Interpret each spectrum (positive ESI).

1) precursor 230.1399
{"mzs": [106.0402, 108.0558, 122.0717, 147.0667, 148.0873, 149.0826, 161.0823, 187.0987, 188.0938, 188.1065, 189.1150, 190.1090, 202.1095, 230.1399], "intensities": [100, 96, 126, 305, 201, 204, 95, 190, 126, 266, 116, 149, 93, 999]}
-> Best ion formula, uncertain: C12H16N5+. Confidence 0.56. RT 7.8 min.
Annotated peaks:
  230.1399 C12H16N5+ (precursor)
  202.1095 C10H12N5+ (loss of C2H4)
  190.1090 C9H12N5+ (loss of C3H4)
  188.1065 C10H12N4+•
  188.0938 C9H10N5+ (loss of C3H6)
  187.0987 C10H11N4+ (loss of C2H5N)
  161.0823 C8H9N4+ (loss of C4H7N)
  149.0826 C7H9N4+ (loss of C5H7N)
  148.0873 C8H10N3+ (loss of C4H6N2)
  147.0667 C7H7N4+ (loss of C5H9N)
  122.0717 C6H8N3+
  108.0558 C5H6N3+
  106.0402 C5H4N3+

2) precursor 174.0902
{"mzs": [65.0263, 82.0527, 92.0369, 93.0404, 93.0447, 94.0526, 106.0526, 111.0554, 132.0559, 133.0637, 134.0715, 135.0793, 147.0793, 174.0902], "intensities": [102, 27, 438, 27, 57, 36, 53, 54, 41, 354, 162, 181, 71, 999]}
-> Neutral losses: HCN to 147.0793. Fragments with one fitting formula: 134.0715 C7H8N3+, 132.0559 C7H6N3+. RT 7.9 min.

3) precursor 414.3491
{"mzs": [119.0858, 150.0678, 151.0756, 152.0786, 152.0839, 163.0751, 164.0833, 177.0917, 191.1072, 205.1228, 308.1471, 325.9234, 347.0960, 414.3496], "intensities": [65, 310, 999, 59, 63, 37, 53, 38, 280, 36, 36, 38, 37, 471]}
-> Fragments with one fitting formula: 151.0756 C9H11O2+, 119.0858 C9H11+. RT 7.9 min.

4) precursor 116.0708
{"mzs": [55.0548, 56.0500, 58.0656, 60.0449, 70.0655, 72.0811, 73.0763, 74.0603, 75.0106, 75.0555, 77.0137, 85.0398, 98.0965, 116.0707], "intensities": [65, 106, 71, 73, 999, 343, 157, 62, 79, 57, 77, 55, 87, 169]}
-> Likely Proline, O=C(O)C1CCCN1 (C5H9NO2, [M+H]+). Confidence 0.71. RT 7.9 min.
Structure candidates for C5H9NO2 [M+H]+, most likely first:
  Proline, O=C(O)C1CCCN1: 0.71
  2-(prop-1-enylamino)acetic acid, CC=CNCC(=O)O: 0.05
  none of these: 0.24
Annotated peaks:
  116.0707 C5H10NO2+ (precursor)
  74.0603 C3H8NO+ (loss of C2H2O)
  72.0811 C4H10N+ (loss of CO2)
  70.0655 C4H8N+ pyrrolinium (proline/pyrrolidine immonium)
  60.0449 C2H6NO+ (loss of C3H4O)
  58.0656 C3H8N+ (loss of C2H2O2)
  56.0500 C3H6N+ (loss of C2H4O2)
  55.0548 C4H7+ (loss of CH3NO2)

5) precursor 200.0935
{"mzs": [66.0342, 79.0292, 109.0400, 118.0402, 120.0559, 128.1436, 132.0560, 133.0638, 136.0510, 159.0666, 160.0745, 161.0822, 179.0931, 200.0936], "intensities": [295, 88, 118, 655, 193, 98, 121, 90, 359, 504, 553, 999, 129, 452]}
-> Best ion formula, uncertain: C10H10N5+. This spectrum alone may not be enough to confirm it. Confidence 0.77. RT 7.9 min.
Annotated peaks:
  200.0936 C10H10N5+ (precursor)
  161.0822 C8H9N4+ (loss of C2HN)
  160.0745 C8H8N4+•
  159.0666 C8H7N4+ (loss of C2H3N)
  132.0560 C7H6N3+ (loss of C3H4N2)
  120.0559 C6H6N3+ (loss of C4H4N2)
  118.0402 C6H4N3+ (loss of C4H6N2)
  79.0292 C4H3N2+
  66.0342 C4H4N+

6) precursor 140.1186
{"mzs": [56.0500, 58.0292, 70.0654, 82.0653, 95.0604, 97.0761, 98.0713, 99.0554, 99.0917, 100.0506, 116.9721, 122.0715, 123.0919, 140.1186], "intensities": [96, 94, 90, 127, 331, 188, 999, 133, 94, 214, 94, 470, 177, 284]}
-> Likely formula C7H13N3 ([M+H]+, ion C7H14N3+). Confidence 0.87. RT 7.9 min.
Annotated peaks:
  140.1186 C7H14N3+ (precursor)
  123.0919 C7H11N2+ (loss of NH3)
  99.0917 C5H11N2+ (loss of C2H3N)
  98.0713 C4H8N3+ (loss of C3H6)
  97.0761 C5H9N2+ (loss of C2H5N)
  95.0604 C5H7N2+ (loss of C2H7N)
  82.0653 C5H8N+ (loss of C2H6N2)
  70.0654 C4H8N+ (loss of C3H6N2)
  56.0500 C3H6N+ (loss of C4H8N2)

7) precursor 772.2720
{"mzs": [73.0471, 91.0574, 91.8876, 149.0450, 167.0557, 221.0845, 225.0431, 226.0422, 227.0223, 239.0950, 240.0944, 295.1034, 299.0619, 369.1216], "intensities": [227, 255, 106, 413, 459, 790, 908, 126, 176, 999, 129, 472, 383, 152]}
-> Reads as siloxane background ion. Confidence 0.95. RT 7.9 min.

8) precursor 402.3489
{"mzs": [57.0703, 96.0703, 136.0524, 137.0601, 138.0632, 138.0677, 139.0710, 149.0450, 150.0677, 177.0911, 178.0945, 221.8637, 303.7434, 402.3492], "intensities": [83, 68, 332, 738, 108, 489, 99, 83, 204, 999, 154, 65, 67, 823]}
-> Fragments with one fitting formula: 149.0450 C5H9O5+, 137.0601 C8H9O2+, 57.0703 C4H9+. RT 7.9 min.

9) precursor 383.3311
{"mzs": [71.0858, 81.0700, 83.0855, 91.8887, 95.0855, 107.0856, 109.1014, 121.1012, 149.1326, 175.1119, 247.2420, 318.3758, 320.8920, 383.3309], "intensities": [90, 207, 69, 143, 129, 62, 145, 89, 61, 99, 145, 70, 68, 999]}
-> Tentatively Cholest-4,6-Dien-3-One, CC(C)CCCC(C)C1CCC2C3C=CC4=CC(=O)CCC4(C)C3CCC12C (C27H42O, [M+H]+). Confidence 0.55. RT 8.1 min.
Structure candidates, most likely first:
  Cholest-4,6-Dien-3-One, CC(C)CCCC(C)C1CCC2C3C=CC4=CC(=O)CCC4(C)C3CCC12C as [M+H]+: 0.55
  3,5-cholestadien-7-one, CC(C)CCCC(C)C1CCC2C3C(=O)C=C4C=CCCC4(C)C3CCC12C as [M+H]+: 0.11
  CC(C)CCCC(C)C1CCC2C3CC=C4CC(O)CC(O)(O)C4(C)C3CCC12C as [M+H-2H2O]+: 0.04
  none of these: 0.30
Annotated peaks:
  383.3309 C27H43O+ (precursor)
  247.2420 C18H31+
  175.1119 C12H15O+
  149.1326 C11H17+
  121.1012 C9H13+
  109.1014 C8H13+
  107.0856 C8H11+
  95.0855 C7H11+
  83.0855 C6H11+
  81.0700 C6H9+
  71.0858 C5H11+

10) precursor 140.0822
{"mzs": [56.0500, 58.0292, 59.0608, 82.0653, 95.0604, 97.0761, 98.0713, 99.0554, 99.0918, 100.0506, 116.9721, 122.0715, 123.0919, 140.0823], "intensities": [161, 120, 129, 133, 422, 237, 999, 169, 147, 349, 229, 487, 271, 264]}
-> Likely formula C6H9N3O ([M+H]+, ion C6H10N3O+). Confidence 0.84. RT 8.1 min.
Annotated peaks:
  140.0823 C6H10N3O+ (precursor)
  122.0715 C6H8N3+ (loss of H2O)
  100.0506 C3H6N3O+ (loss of C3H4)
  99.0554 C4H7N2O+ (loss of C2H3N)
  98.0713 C4H8N3+ (loss of C2H2O)
  97.0761 C5H9N2+ (loss of HNCO)
  95.0604 C5H7N2+ (loss of CH3NO)
  82.0653 C5H8N+ (loss of CH2N2O)
  59.0608 C2H7N2+ (loss of C4H3NO)
  58.0292 C2H4NO+ (loss of C4H6N2)
  56.0500 C3H6N+ (loss of C3H4N2O)

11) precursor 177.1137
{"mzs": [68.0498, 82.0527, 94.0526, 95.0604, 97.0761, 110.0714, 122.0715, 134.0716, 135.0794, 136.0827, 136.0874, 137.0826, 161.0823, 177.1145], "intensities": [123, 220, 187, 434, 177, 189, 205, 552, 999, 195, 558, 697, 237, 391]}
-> Best ion formula, uncertain: C9H13N4+. This scan alone may not settle the call. Confidence 0.90. RT 8.1 min.
Annotated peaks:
  177.1145 C9H13N4+ (precursor)
  161.0823 C8H9N4+ (loss of CH4)
  137.0826 C6H9N4+ (loss of C3H4)
  136.0874 C7H10N3+ (loss of C2H3N)
  135.0794 C7H9N3+•
  134.0716 C7H8N3+ (loss of C2H5N)
  122.0715 C6H8N3+ (loss of C3H5N)
  110.0714 C5H8N3+ (loss of C4H5N)
  97.0761 C5H9N2+ (loss of C4H4N2)
  95.0604 C5H7N2+ (loss of C4H6N2)
  94.0526 C5H6N2+•
  68.0498 C4H6N+

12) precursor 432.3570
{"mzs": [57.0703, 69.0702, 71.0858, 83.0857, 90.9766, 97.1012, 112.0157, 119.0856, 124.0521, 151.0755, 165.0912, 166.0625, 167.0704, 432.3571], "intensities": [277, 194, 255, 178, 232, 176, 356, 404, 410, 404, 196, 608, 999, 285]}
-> Fragments with one fitting formula: 167.0704 C9H11O3+, 165.0912 C10H13O2+, 151.0755 C9H11O2+, 119.0856 C9H11+, 97.1012 C7H13+, 83.0857 C6H11+, 71.0858 C5H11+, 69.0702 C5H9+, 57.0703 C4H9+. RT 8.2 min.

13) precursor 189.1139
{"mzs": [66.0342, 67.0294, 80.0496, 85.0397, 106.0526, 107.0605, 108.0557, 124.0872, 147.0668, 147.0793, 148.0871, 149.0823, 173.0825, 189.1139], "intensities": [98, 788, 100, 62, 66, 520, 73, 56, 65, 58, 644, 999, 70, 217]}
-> Best ion formula, uncertain: C10H13N4+. Confidence 0.69. RT 8.2 min.
Annotated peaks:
  189.1139 C10H13N4+ (precursor)
  173.0825 C9H9N4+ (loss of CH4)
  149.0823 C7H9N4+ (loss of C3H4)
  148.0871 C8H10N3+ (loss of C2H3N)
  147.0668 C7H7N4+ (loss of C3H6)
  124.0872 C6H10N3+ (loss of C4H3N)
  108.0557 C5H6N3+ (loss of C5H7N)
  107.0605 C6H7N2+ (loss of C4H6N2)
  80.0496 C5H6N+
  67.0294 C3H3N2+
  66.0342 C4H4N+

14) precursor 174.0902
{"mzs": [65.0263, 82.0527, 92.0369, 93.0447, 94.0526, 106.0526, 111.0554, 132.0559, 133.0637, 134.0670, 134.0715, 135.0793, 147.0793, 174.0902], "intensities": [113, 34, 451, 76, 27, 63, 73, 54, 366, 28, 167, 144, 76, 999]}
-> Neutral losses: HCN to 147.0793. Fragments with one fitting formula: 134.0715 C7H8N3+, 132.0559 C7H6N3+. RT 8.2 min.

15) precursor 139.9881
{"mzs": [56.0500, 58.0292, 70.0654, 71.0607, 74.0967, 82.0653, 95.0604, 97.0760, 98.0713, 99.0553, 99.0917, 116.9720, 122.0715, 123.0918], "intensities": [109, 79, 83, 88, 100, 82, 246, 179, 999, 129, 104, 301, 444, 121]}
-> Reads as inorganic or metal-containing ion. This scan alone may not settle the call. Confidence 0.78. RT 8.2 min.

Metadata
Organism: Homo sapiens
Mass spectrometer: Q Exactive
Study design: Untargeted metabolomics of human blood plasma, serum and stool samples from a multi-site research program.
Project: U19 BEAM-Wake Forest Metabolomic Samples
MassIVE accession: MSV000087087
